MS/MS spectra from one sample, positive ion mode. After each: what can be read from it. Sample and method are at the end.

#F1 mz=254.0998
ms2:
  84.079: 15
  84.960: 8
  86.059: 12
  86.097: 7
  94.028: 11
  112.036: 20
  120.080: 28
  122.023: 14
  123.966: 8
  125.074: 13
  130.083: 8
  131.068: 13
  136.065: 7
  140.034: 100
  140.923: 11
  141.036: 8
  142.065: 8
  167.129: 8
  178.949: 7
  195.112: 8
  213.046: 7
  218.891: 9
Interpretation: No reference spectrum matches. No confident formula. By mass alone: 142.065 C10H8N+, 120.080 C8H10N+, 86.097 C5H12N+. Eluted at 1.9 min.

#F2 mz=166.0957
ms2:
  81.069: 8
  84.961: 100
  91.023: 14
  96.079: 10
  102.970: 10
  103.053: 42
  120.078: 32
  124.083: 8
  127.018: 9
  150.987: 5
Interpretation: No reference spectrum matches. No confident formula. By mass alone: 81.069 C6H9+. Eluted at 5.2 min.

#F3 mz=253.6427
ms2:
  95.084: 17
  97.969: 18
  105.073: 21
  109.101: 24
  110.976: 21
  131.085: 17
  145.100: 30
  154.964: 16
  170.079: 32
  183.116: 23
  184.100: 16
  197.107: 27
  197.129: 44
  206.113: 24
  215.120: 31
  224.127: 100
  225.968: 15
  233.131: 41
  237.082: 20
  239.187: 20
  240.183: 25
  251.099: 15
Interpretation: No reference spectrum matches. No confident formula. Eluted at 4.9 min.

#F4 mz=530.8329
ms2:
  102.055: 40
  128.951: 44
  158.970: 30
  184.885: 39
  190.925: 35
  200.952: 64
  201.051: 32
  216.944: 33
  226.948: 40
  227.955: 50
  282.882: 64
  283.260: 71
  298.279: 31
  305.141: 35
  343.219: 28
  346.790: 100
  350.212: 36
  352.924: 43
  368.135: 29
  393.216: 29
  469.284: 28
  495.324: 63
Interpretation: Reads as inorganic or metal-containing ion. A better scan would help confirm this. Eluted at 6.8 min.

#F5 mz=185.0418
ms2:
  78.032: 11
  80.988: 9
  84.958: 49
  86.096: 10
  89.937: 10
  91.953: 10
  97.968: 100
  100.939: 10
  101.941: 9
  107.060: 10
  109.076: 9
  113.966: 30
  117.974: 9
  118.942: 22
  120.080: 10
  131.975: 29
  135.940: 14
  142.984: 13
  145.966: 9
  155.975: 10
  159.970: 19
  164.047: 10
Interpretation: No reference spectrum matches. No confident formula. Eluted at 1.5 min.

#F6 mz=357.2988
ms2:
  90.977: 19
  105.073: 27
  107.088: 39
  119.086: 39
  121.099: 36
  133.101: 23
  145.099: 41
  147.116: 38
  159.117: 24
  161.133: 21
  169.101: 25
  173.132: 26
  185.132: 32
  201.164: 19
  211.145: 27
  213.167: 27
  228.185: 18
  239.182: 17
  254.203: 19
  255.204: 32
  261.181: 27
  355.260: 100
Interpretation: Best ion formula, uncertain: C21H41O4+. Much of the strong signal is not assigned to this ion. Eluted at 5.1 min.

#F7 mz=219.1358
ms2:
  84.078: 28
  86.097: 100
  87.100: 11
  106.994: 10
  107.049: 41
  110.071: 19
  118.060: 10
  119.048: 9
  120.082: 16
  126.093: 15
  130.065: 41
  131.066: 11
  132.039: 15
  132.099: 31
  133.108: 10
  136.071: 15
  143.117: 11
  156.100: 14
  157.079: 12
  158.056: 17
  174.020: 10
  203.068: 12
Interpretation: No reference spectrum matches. No confident formula. By mass alone: 86.097 C5H12N+. Eluted at 1.3 min.

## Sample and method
Mass spectrometer: maXis
Preparation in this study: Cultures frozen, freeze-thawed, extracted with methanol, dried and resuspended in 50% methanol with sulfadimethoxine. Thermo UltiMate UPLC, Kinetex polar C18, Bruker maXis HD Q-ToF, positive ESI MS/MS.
Time: 72 h anaerobic incubation
Medium: fecal culture medium with bile salts
Extract: methanol
Run type: medium control
Strain: Fusobacterium periodonticum 1_A_54/D10
Method: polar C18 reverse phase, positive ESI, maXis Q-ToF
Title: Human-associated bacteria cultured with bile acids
